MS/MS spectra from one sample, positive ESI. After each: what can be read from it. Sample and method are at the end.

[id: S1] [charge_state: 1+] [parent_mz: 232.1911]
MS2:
55.0547; 36 C4H7+
69.0703; 19 C5H9+
83.0857; 100 C6H11+
84.0891; 21
111.0806; 64 C7H11O+
112.0758; 21 C6H10NO+
139.0757; 25
153.0912; 39
157.0859; 36
175.0969; 56
181.0862; 23
213.1122; 32
214.1804; 20 C12H24NO2+ loss of H2O
232.1907; 67 precursor
Annotation: Ion formula probably C12H26NO3+. tR 2.6 min.

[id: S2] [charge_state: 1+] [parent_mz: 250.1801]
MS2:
57.0704; 11 C4H9+
59.0496; 9 C3H7O+
72.0810; 24 C4H10N+
118.0865; 15 C5H12NO2+
120.0810; 36 C8H10N+
154.1229; 18 C9H16NO+ loss of C6H8O
166.0865; 24 C9H12NO2+ loss of C6H12
166.1229; 33 C10H16NO+ loss of C5H8O
210.1491; 17 C12H20NO2+ loss of C3H4
229.0752; 9
232.1336; 10
233.1169; 11
233.1536; 9 C15H21O2+ loss of NH3
250.1801; 100 precursor
Annotation: Ion formula probably C15H24NO2+. tR 3.7 min.

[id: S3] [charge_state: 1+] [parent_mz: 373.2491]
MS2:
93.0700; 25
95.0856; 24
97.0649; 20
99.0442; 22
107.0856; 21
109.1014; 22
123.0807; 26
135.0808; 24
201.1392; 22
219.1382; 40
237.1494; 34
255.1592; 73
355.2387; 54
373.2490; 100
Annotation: Neutral losses: H2O to 355.2387. Low-mass fragments fit 135.0808 C9H11O+, 123.0807 C8H11O+, 109.1014 C8H13+, 107.0856 C8H11+, 99.0442 C5H7O2+, 97.0649 C6H9O+, 95.0856 C7H11+, 93.0700 C7H9+. No confident formula. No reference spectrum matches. tR 3.6 min.

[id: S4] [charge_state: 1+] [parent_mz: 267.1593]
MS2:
97.0286; 16 C5H5O2+
99.0442; 20 C5H7O2+
123.0807; 15 C8H11O+
125.0600; 15 C7H9O2+
149.0963; 14 C10H13O+
154.1228; 44
166.1229; 100
189.1278; 14 C13H17O+ loss of C2H6O3
191.1071; 17 C12H15O2+ loss of C3H8O2
209.1176; 65 C12H17O3+ loss of C3H6O
245.0699; 13
249.1486; 38 C15H21O3+ loss of H2O
250.1436; 96
267.1588; 21 precursor
Annotation: Ion formula C15H23O4+; adduct and structure open. tR 3.1 min.

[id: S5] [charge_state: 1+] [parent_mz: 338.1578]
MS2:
99.0441; 12 C5H7O2+
126.0552; 19 C6H8NO2+
126.0915; 10 C7H12NO+
138.0916; 14 C8H12NO+
154.1225; 12 C9H16NO+
164.0707; 51 C9H10NO2+
166.0866; 34 C9H12NO2+
166.1225; 10 C10H16NO+
182.0816; 23 C9H12NO3+
196.0975; 27 C10H14NO3+
248.1263; 14 C12H19NNaO3+ loss of C3H6O3
289.1550; 16
321.2177; 15
338.1571; 100 precursor
Annotation: Ion formula probably C15H25NNaO6+. This ion alone may not settle the call. tR 3.0 min.

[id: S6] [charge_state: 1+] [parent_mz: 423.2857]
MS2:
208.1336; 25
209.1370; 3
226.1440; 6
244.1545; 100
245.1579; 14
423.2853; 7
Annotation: Candidate ion formulas, none certain: C23H39N2O5+ (85% of fragment height). The first would be C23H38N2O5 as [M+H]+. If C23H39N2O5+: peaks explained: 244.1545 C12H22NO4+, 226.1440 C12H20NO3+, 208.1336 C12H18NO2+. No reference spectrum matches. tR 3.4 min.

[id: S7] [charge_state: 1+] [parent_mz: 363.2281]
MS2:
67.0546; 9 C5H7+
81.0337; 23 C5H5O+
81.0700; 13 C6H9+
93.0699; 10 C7H9+
95.0857; 23 C7H11+
97.0648; 11 C6H9O+
107.0856; 11 C8H11+
125.0961; 10 C8H13O+
137.0965; 10 C9H13O+
209.1288; 46 C11H17N2O2+
238.1077; 27 C12H16NO4+
291.1958; 11 C18H27O3+ loss of C2H4N2O
293.2113; 11 C18H29O3+ loss of C2H2N2O
363.2282; 100 precursor
Annotation: Ion formula probably C20H31N2O4+. tR 3.4 min.

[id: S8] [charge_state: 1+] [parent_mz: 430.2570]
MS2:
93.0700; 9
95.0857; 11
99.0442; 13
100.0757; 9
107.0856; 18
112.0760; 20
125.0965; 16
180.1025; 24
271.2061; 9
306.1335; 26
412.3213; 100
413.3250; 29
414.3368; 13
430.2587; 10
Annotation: Low-mass fragments fit 125.0965 C8H13O+, 112.0760 C6H10NO+, 107.0856 C8H11+, 100.0757 C5H10NO+, 99.0442 C5H7O2+, 95.0857 C7H11+, 93.0700 C7H9+. No confident formula. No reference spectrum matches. tR 3.9 min.

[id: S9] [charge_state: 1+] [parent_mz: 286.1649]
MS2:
95.0855; 5 C7H11+
114.0551; 4
116.0708; 10 C5H10NO2+
129.1025; 11
140.0709; 3
143.1180; 4
154.1228; 5 C9H16NO+
222.1490; 100 C13H20NO2+ loss of CH2O2 + H2O
223.1525; 16
250.1439; 57 C14H20NO3+ loss of 2 H2O
251.1474; 8
268.1538; 4 C14H22NO4+ loss of H2O
268.1906; 4
286.1651; 74 precursor
Annotation: Ion C14H24NO5+, likely [M+H]+ of C14H23NO5; structure open. tR 2.2 min.

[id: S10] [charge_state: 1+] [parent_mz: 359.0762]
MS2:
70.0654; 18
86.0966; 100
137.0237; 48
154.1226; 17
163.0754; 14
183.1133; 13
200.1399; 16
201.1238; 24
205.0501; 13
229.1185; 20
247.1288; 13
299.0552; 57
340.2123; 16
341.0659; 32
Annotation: Neutral losses: H2O to 341.0659, C2H4O2 to 299.0552. Low-mass fragments fit 86.0966 C5H12N+, 70.0654 C4H8N+. No confident formula. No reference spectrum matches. tR 2.6 min.

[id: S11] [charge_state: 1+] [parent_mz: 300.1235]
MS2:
55.0548; 17 C4H7+
83.0493; 8 C5H7O+
100.0759; 10 C5H10NO+
101.0599; 31 C5H9O2+
112.0759; 25 C6H10NO+
140.0710; 26 C7H10NO2+
172.0759; 36 C11H10NO+
180.1021; 15 C10H14NO2+
184.1335; 9
200.0711; 100 C12H10NO2+
200.1074; 9 C13H14NO+
201.0744; 17
266.1757; 15
300.1231; 45 precursor
Annotation: Ion formula probably C17H18NO4+. tR 2.5 min.

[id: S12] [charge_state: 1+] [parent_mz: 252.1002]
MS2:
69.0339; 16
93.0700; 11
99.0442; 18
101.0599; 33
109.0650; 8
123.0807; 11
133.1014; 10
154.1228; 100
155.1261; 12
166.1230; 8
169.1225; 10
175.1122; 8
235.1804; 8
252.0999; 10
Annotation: Neutral losses: H3PO4 to 154.1228. Low-mass fragments fit 169.1225 C10H17O2+, 154.1228 C9H16NO+, 133.1014 C10H13+, 123.0807 C8H11O+, 109.0650 C7H9O+, 101.0599 C5H9O2+, 99.0442 C5H7O2+, 93.0700 C7H9+, 69.0339 C4H5O+. No confident formula. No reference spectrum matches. tR 3.0 min.

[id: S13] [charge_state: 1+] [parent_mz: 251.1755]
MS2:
57.0340; 5 C3H5O+
59.0497; 94 C3H7O+
80.0497; 15 C5H6N+
117.0912; 9 C6H13O2+
137.0965; 5 C9H13O+
154.1229; 28 C9H16NO+ loss of C5H7NO
172.1334; 100 C9H18NO2+ loss of C5H5N
173.1370; 10
251.1745; 5 precursor
Annotation: Ion C14H23N2O2+, likely [M+H]+ of C14H22N2O2; structure open. tR 2.8 min.

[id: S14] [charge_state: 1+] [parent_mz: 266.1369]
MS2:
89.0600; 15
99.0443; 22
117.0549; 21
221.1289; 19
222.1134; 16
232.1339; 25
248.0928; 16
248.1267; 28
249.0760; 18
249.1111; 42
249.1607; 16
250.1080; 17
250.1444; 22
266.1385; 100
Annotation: Neutral losses: NH3 to 249.1111, H2O to 248.1267. Low-mass fragments fit 117.0549 C5H9O3+, 99.0443 C5H7O2+, 89.0600 C4H9O2+. No confident formula. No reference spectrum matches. tR 2.2 min.

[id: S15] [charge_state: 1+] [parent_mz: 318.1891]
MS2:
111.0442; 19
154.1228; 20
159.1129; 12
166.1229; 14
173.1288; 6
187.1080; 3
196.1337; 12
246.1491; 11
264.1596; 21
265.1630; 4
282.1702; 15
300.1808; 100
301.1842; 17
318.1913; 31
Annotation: Low-mass fragments fit 173.1288 C8H17N2O2+, 166.1229 C10H16NO+, 159.1129 C7H15N2O2+, 154.1228 C9H16NO+, 111.0442 C6H7O2+. No confident formula. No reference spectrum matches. tR 2.2 min.

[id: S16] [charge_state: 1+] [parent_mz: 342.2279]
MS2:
71.0858; 3
95.0856; 5 C7H11+
154.1228; 12 C9H16NO+
180.1386; 73 C11H18NO+
181.1419; 9
182.1180; 100 C10H16NO2+
183.1214; 10
210.1128; 94 C11H16NO3+
211.1162; 12
228.1233; 52 C11H18NO4+
229.1269; 6
296.2223; 4
342.2277; 64 precursor
Annotation: Ion C18H32NO5+, likely [M+H]+ of C18H31NO5; structure open. Likely class: Carboxylic acids and derivatives. tR 3.5 min.

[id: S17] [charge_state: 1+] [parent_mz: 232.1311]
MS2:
95.0857; 10 C7H11+
97.0649; 20 C6H9O+
109.0649; 11 C7H9O+
109.1014; 15 C8H13+
135.0806; 11 C9H11O+ loss of C3H8NNaO
145.1016; 11 C11H13+ loss of CH6NNaO2
155.1068; 16 C9H15O2+ loss of C3H4NNa
166.1232; 10 C10H16NO+ loss of C2H3NaO
186.0916; 17
197.1180; 13
204.1386; 12
205.1588; 17
214.0867; 32
232.1312; 100 precursor
Annotation: Ion formula probably C12H19NNaO2+. This ion alone may not settle the call. tR 3.5 min.

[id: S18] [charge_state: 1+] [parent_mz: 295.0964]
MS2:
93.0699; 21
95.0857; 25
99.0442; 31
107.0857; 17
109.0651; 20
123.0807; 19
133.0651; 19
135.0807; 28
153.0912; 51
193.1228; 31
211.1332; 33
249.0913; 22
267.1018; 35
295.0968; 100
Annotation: Ion formula probably C18H15O4+. tR 3.2 min.

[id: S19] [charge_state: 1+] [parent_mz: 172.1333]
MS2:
67.0546; 11 C5H7+
95.0856; 8 C7H11+ loss of C2H7NO2
100.1122; 14 C6H14N+ loss of C3H4O2
101.0599; 5 C5H9O2+ loss of C4H9N
109.1013; 19 C8H13+ loss of CH5NO2
111.0443; 10
119.0857; 11 C9H11+ loss of 2 H2O + NH3
137.0965; 37 C9H13O+ loss of H2O + NH3
138.0999; 4
154.1228; 100 C9H16NO+ loss of H2O
155.0704; 8
155.1067; 6 C9H15O2+ loss of NH3
155.1260; 11
172.1333; 65 precursor
Annotation: Likely gabapentin, NCC1(CC(=O)O)CCCCC1 (C9H17NO2, [M+H]+). Likely class: Carboxylic acids and derivatives. tR 3.9 min.
Chance of each structure for C9H17NO2 [M+H]+: gabapentin, NCC1(CC(=O)O)CCCCC1, p=0.84 | not listed, p=0.16

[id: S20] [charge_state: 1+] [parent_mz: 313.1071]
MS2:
95.0856; 22 C7H11+
99.0442; 23 C5H7O2+
149.0599; 23 C9H9O2+
154.1228; 62
173.0963; 35 C12H13O+
181.0496; 24 C9H9O4+
191.1072; 17
209.1179; 17
219.1018; 43
237.1122; 32
249.0912; 33 C17H13O2+ loss of CH2O2 + H2O
267.1015; 50 C17H15O3+ loss of CH2O2
295.0967; 100 C18H15O4+ loss of H2O
296.2228; 33
Annotation: Ion C18H17O5+, likely [M+H]+ of C18H16O5; structure open. tR 3.2 min.

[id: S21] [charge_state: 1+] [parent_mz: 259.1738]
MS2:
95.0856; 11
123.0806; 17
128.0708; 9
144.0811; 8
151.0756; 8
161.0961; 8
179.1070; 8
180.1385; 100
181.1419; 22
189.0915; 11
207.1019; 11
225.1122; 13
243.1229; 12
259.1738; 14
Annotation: Low-mass fragments fit 95.0856 C7H11+. No confident formula. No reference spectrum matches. tR 2.4 min.

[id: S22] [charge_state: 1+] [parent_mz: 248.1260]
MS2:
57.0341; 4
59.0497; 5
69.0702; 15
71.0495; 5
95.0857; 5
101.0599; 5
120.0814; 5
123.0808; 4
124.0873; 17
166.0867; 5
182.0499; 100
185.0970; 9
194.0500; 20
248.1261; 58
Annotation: Ion formula C12H19NNaO3+; adduct and structure open. This ion alone may not settle the call. Much of the strong signal is not assigned to this ion. tR 3.7 min.

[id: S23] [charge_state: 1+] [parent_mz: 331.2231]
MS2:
97.0286; 13 C5H5O2+
149.0600; 41 C9H9O2+
153.0911; 13 C9H13O2+
154.1228; 53 C9H16NO+
166.1229; 73 C10H16NO+
167.1264; 11
250.1440; 96 C14H20NO3+ loss of C2H11NO2
251.1476; 18
251.1642; 11 C15H23O3+ loss of CH8N2O2
268.1545; 100 C14H22NO4+ loss of C2H9NO
269.1581; 16
279.1598; 11
286.1654; 22 C14H24NO5+ loss of C2H7N
297.1703; 14
Annotation: Ion formula probably C16H31N2O5+. This ion alone may not settle the call. tR 2.9 min.

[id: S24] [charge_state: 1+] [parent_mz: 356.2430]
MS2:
93.0700; 10 C7H9+
95.0856; 16 C7H11+
149.0964; 17 C10H13O+
154.1229; 29 C9H16NO+
166.1230; 95 C10H16NO+
194.1178; 13 C11H16NO2+
196.1338; 13 C11H18NO2+
281.1261; 21
302.2118; 10 C19H28NO2+ loss of 3 H2O
320.2223; 100 C19H30NO3+ loss of 2 H2O
321.1706; 15
321.2255; 21
325.1163; 52
356.2435; 71 precursor
Annotation: Ion C19H34NO5+, likely [M+H]+ of C19H33NO5; structure open. tR 3.3 min.

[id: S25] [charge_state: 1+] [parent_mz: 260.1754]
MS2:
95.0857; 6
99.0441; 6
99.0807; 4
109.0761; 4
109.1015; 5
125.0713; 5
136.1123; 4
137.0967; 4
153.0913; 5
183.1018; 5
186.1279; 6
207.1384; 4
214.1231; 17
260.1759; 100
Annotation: Low-mass fragments fit 137.0967 C9H13O+, 136.1123 C9H14N+, 125.0713 C6H9N2O+, 109.1015 C8H13+, 109.0761 C6H9N2+, 99.0807 C6H11O+, 95.0857 C7H11+. No confident formula. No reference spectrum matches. tR 3.7 min.

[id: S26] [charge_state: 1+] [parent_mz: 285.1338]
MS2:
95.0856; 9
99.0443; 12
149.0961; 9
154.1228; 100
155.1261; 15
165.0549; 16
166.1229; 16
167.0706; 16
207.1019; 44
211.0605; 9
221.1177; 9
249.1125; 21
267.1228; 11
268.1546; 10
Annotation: Ion C14H21O6+, likely [M+H]+ of C14H20O6; structure open. Much of the strong signal is not assigned to this ion. tR 3.3 min.

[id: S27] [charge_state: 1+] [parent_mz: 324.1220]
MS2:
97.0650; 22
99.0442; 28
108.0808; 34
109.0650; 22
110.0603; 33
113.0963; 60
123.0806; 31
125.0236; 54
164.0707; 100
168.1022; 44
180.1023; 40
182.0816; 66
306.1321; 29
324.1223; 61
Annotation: Low-mass fragments fit 125.0236 C6H5O3+, 123.0806 C8H11O+, 113.0963 C7H13O+, 110.0603 C6H8NO+, 109.0650 C7H9O+, 108.0808 C7H10N+, 99.0442 C5H7O2+, 97.0650 C6H9O+. Candidate ion formulas, none certain: C19H18NO4+ (87% of fragment height). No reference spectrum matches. tR 3.0 min.

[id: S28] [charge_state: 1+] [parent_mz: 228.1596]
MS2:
105.0337; 22 C7H5O+
149.0599; 88
150.0632; 10
154.1228; 100 C9H16NO+ loss of C3H6O2
155.1261; 10
Annotation: Ion C12H22NO3+, likely [M+H]+ of C12H21NO3; structure open. tR 3.2 min.
Chance of each structure for C12H21NO3 [M+H]+: 2-[1-[(propanoylamino)methyl]cyclohexyl]acetic acid, CCC(=O)NCC1(CC(=O)O)CCCCC1, p=0.41 | not listed, p=0.59

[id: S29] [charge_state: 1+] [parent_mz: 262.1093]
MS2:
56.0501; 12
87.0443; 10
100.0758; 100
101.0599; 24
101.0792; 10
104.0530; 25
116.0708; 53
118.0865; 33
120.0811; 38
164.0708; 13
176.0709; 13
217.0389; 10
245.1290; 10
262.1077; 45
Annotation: Low-mass fragments fit 120.0811 C8H10N+, 118.0865 C5H12NO2+, 116.0708 C5H10NO2+, 101.0599 C5H9O2+, 100.0758 C5H10NO+, 87.0443 C4H7O2+, 56.0501 C3H6N+. No confident formula. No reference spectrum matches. tR 2.0 min.

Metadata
Source: Homo sapiens
Instrument: Q Exactive
Study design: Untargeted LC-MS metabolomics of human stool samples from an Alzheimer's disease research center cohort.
Material: stool
Dataset: U19 Stanford ADRC Samples
Repository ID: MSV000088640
